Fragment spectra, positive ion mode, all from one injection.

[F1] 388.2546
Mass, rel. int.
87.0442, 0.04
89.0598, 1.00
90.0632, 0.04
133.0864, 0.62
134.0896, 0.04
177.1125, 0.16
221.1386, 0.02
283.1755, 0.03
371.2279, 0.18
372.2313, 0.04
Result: Likely Octaethylene glycol, OCCOCCOCCOCCOCCOCCOCCOCCO (C16H34O9, [M+NH4]+). Class: Organooxygen compounds. Retention time: 2.4 min.
Peak formulas, by exact mass: 371.2279 = C16H35O9+ (loss of NH3) | 177.1125 = C8H17O4+ (piece *CCOCCOCCOCCO) | 133.0864 = C6H13O3+ (piece *CCOCCOCCO) | 89.0598 = C4H9O2+ (piece *CCOCCO)
Candidates for C16H34O9 [M+NH4]+, with the chance of each: Octaethylene glycol, OCCOCCOCCOCCOCCOCCOCCOCCO: 0.75 | other: 0.25

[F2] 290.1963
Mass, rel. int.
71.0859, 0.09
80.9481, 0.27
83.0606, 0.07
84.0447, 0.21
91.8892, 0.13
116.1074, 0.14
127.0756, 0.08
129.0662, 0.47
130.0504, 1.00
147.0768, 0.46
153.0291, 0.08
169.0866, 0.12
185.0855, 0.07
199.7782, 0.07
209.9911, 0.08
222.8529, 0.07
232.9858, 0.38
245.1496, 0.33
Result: Best ion formula, uncertain: C14H28NO5+. This scan alone may not settle the call. Retention time: 2.3 min.

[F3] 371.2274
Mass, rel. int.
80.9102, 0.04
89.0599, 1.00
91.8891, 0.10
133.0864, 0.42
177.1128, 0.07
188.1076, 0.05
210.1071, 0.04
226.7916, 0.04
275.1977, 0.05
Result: Likely Octaethylene glycol, OCCOCCOCCOCCOCCOCCOCCOCCO (C16H34O9, [M+H]+). Class: Organooxygen compounds. Retention time: 2.4 min.
Peak formulas, by exact mass: 177.1128 = C8H17O4+ (piece *CCOCCOCCOCCO) | 133.0864 = C6H13O3+ (piece *CCOCCOCCO) | 89.0599 = C4H9O2+ (piece *CCOCCO)
Candidates for C16H34O9 [M+H]+, with the chance of each: Octaethylene glycol, OCCOCCOCCOCCOCCOCCOCCOCCO: 0.90 | other: 0.10

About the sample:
Sample origin: Homo sapiens
Instrument: Q Exactive
Study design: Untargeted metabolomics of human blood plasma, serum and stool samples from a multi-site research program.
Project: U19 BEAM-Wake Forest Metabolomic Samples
Tags: Serum, Plasma, Fecal
